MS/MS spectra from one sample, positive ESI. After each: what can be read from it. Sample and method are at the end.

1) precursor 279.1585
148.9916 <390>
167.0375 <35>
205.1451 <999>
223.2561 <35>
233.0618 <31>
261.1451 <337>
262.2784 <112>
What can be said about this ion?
Composition C16H23O4+; not identified further. This scan alone may not settle the call. Retention 43.3 min.

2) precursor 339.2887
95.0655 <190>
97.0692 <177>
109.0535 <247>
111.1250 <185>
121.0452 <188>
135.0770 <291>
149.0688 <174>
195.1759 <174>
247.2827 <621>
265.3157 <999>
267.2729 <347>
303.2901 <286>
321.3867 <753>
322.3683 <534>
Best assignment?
Tentative composition C21H39O3+. Some main peaks are unassigned, so the spectrum may be mixed. Retention 43.8 min.

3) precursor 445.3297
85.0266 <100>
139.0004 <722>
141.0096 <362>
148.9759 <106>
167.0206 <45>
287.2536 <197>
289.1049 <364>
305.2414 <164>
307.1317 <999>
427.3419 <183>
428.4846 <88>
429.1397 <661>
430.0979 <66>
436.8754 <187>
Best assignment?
Tentative composition C28H45O4+. This scan alone may not settle the call. Some main peaks are unassigned, so the spectrum may be mixed. Retention 43.1 min.

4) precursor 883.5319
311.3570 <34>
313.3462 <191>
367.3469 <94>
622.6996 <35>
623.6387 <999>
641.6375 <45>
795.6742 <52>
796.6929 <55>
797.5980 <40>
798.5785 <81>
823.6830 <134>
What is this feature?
Tentative composition C47H80O13P+. This scan alone may not settle the call. Some main peaks are unassigned, so the spectrum may be mixed. Retention 43.0 min.

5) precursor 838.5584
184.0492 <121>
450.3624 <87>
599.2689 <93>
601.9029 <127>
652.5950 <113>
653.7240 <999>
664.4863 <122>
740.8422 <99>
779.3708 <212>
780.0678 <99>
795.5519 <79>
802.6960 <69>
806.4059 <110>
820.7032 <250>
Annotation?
Tentative composition C46H81NO10P+. This scan alone may not settle the call. Some main peaks are unassigned, so the spectrum may be mixed. Retention 43.2 min.

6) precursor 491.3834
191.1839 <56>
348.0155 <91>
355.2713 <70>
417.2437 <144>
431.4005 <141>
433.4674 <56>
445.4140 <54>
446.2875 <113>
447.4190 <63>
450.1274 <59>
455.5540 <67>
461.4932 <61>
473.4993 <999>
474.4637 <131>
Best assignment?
Tentative composition C29H51N2O4+. This scan alone may not settle the call. Some main peaks are unassigned, so the spectrum may be mixed. Retention 43.0 min.

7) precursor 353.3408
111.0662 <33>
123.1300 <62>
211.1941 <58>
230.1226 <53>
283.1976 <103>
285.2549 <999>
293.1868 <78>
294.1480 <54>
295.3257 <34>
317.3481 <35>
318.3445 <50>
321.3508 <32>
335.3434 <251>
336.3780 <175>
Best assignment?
Composition C23H45O2+; not identified further. This scan alone may not settle the call. Some main peaks are unassigned, so the spectrum may be mixed. Retention 43.9 min.

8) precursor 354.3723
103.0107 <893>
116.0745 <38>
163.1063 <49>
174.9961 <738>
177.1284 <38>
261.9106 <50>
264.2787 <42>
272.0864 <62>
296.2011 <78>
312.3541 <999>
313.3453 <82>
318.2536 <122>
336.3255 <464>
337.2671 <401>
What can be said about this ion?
Tentative composition C23H48NO+. This scan alone may not settle the call. Some main peaks are unassigned, so the spectrum may be mixed. Retention 43.2 min.

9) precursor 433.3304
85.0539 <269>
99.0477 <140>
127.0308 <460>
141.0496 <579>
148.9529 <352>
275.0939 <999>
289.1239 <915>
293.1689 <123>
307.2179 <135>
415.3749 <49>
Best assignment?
Tentative composition C27H45O4+. This scan alone may not settle the call. Some main peaks are unassigned, so the spectrum may be mixed. Retention 44.2 min.

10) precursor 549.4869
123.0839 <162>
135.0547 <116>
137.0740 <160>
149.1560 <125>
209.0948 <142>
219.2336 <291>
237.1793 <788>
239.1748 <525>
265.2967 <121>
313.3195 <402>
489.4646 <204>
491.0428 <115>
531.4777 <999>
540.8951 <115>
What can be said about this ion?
Tentative composition C35H65O4+. Some main peaks are unassigned, so the spectrum may be mixed. Retention 43.3 min.

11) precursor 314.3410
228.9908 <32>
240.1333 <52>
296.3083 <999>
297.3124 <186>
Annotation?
Tentative composition C20H44NO+. This scan alone may not settle the call. (p = 0.69). Retention 44.0 min.

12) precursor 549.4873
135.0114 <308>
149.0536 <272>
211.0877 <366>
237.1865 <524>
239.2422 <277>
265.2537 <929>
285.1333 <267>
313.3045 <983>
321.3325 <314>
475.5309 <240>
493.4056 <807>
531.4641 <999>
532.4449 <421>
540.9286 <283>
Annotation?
Composition C35H65O4+; not identified further. This scan alone may not settle the call. Some main peaks are unassigned, so the spectrum may be mixed. Retention 44.4 min.

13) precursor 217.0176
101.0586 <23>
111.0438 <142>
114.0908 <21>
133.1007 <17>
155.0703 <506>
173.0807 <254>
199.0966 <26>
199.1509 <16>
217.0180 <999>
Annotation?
Low-mass fragments fit 111.0438 C6H7O2+. Retention 44.3 min.

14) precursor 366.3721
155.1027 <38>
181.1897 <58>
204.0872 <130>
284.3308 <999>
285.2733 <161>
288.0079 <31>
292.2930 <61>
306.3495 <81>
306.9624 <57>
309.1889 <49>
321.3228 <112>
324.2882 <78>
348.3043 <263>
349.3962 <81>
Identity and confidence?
Tentative composition C24H48NO+. (p = 0.55). Retention 43.0 min.
Peaks:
  284.3308 = C19H42N+ loss of C5H6O

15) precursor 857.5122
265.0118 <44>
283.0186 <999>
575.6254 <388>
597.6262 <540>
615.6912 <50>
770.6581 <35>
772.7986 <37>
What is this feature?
Likely formula C43H79O13P ([M+Na]+, ion C43H79NaO13P+). (p = 0.76). Retention 43.7 min.
Peaks:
  283.0186 = C6H13NaO9P+

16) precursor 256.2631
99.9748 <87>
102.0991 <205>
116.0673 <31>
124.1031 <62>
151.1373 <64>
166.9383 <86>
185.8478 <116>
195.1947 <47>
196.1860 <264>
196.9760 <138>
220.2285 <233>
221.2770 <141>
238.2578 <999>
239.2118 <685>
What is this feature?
Tentative composition C16H34NO+. Some main peaks are unassigned, so the spectrum may be mixed. Retention 43.2 min.

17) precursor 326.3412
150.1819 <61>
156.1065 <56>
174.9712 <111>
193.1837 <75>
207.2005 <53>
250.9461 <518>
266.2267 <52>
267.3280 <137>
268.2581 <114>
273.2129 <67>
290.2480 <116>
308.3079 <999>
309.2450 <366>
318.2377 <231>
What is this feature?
Tentative composition C21H44NO+. Some main peaks are unassigned, so the spectrum may be mixed. Retention 43.4 min.

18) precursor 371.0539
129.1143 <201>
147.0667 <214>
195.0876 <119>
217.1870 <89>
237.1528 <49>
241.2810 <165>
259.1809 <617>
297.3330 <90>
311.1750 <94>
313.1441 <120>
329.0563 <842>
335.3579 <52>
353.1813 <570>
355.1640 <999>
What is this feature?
Reads as metal adduct ion. This scan alone may not settle the call. (p = 0.76). Retention 44.0 min.

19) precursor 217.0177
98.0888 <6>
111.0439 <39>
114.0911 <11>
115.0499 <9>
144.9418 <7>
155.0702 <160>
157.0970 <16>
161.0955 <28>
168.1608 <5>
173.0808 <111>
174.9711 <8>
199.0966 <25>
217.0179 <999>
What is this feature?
Low-mass fragments fit 111.0439 C6H7O2+. Retention 43.1 min.

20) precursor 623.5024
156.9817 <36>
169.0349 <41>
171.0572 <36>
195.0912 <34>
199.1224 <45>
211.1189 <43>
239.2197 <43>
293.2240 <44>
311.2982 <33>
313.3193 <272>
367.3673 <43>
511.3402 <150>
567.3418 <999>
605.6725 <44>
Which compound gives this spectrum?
Composition C41H67O4+; not identified further. This scan alone may not settle the call. Some main peaks are unassigned, so the spectrum may be mixed. Retention 43.6 min.

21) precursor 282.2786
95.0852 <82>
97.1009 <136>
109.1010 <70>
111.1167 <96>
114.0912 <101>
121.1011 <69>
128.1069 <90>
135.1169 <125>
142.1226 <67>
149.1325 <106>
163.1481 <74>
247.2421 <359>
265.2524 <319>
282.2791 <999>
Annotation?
Tentatively the lipid FA 18:1 amide (C18H35NO, [M+H]+). (p = 0.61). Retention 44.0 min.
Peaks:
  282.2791 = precursor
  265.2524 = C18H33O+ loss of NH3
  247.2421 = C18H31+ loss of H2O + NH3
  149.1325 = C11H17+ loss of C7H19NO
  142.1226 = C8H16NO+ loss of C10H20
  135.1169 = C10H15+ loss of C8H21NO
  128.1069 = C7H14NO+ loss of C11H22
  121.1011 = C9H13+ loss of C9H23NO
  114.0912 = C6H12NO+ loss of C12H24
  111.1167 = C8H15+ loss of C10H21NO
  109.1010 = C8H13+ loss of C10H23NO
  97.1009 = C7H13+ loss of C11H23NO
  95.0852 = C7H11+ loss of C11H25NO

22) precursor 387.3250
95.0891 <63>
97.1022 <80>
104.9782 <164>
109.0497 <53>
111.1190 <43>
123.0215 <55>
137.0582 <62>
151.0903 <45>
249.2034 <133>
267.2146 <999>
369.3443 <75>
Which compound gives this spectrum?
Composition C26H43O2+; not identified further. This scan alone may not settle the call. Some main peaks are unassigned, so the spectrum may be mixed. Retention 44.2 min.

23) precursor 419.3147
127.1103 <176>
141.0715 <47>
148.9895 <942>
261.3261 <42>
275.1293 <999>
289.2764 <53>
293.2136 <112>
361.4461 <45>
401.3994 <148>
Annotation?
Composition C26H43O4+; not identified further. This scan alone may not settle the call. Some main peaks are unassigned, so the spectrum may be mixed. Retention 43.7 min.

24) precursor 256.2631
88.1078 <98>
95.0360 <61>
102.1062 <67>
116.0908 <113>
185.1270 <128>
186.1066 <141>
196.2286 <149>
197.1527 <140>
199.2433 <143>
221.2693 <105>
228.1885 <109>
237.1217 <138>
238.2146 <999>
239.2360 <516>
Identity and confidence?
Tentative composition C16H34NO+. Some main peaks are unassigned, so the spectrum may be mixed. Retention 44.3 min.

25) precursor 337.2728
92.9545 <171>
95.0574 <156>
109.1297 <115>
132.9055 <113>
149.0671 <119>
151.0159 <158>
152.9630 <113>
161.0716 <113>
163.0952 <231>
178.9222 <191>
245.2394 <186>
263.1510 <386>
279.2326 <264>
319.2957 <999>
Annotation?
Tentative composition C21H37O3+. Some main peaks are unassigned, so the spectrum may be mixed. Retention 43.4 min.

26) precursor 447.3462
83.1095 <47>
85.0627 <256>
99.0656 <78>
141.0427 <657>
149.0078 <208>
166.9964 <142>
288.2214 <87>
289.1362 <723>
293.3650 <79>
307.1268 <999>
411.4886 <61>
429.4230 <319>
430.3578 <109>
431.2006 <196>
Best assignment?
Tentative composition C28H47O4+. This scan alone may not settle the call. Some main peaks are unassigned, so the spectrum may be mixed. Retention 43.4 min.

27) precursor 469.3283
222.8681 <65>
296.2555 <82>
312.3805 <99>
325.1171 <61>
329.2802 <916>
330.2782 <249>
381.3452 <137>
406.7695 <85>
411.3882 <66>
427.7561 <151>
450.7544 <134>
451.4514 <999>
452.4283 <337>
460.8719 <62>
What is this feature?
Tentative composition C28H46NaO4+. This scan alone may not settle the call. Some main peaks are unassigned, so the spectrum may be mixed. Retention 43.8 min.

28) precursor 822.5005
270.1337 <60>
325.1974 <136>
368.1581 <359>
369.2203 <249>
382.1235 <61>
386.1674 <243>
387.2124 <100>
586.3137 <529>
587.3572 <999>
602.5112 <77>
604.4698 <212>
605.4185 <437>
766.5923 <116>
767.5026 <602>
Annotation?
Likely formula C48H69N3O7 ([M+Na]+, ion C48H69N3NaO7+). This scan alone may not settle the call. (p = 0.73). Retention 42.9 min.
Peaks:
  386.1674 = C18H25N3NaO5+
  382.1235 = C28H16NO+
  369.2203 = C27H29O+
  368.1581 = C18H23N3NaO4+
  270.1337 = C13H20NO5+
Possible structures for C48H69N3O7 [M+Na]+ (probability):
  CC(C)(C)c1cc(Cn2c(=O)n(Cc3cc(C(C)(C)C)c(O)c(C(C)(C)C)c3)c(=O)n(Cc3cc(C(C)(C)C)c(O)c(C(C)(C)CO)c3)c2=O)cc(C(C)(C)C)c1O (in silico): 0.05
  CC(C)(C)c1cc(Cn2c(=O)n(Cc3cc(C(C)(C)C)c(O)c(C(C)(C)C)c3)c(=O)n(C(O)c3cc(C(C)(C)C)c(O)c(C(C)(C)C)c3)c2=O)cc(C(C)(C)C)c1O (in silico): 0.03
  CC(C)(C)c1cc(Cn2c(=O)n(Cc3cc(C(C)(C)C)c(O)c(C(C)(C)C)c3)c(=O)n(Cc3cc(C(C)(C)C)c(O)c(C(C)(C)C)c3O)c2=O)cc(C(C)(C)C)c1O (in silico): 0.03
  something else: 0.89

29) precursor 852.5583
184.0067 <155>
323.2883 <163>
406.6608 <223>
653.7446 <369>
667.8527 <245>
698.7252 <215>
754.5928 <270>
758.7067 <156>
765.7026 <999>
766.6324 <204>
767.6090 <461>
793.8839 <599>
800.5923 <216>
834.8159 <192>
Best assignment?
Tentative composition C43H83NO13P+. This ion alone may not settle the call. Some main peaks are unassigned, so the spectrum may be mixed. Retention 44.4 min.

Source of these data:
Organism: Homo sapiens
MS platform: LTQ Orbitrap Velos
Preparation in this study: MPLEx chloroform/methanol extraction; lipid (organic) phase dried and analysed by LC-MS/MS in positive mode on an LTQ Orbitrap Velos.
Method: lipidomics, positive mode
Treatment: mock infection
Material: Calu-3 2B4 cells
Time: 24 hours
Data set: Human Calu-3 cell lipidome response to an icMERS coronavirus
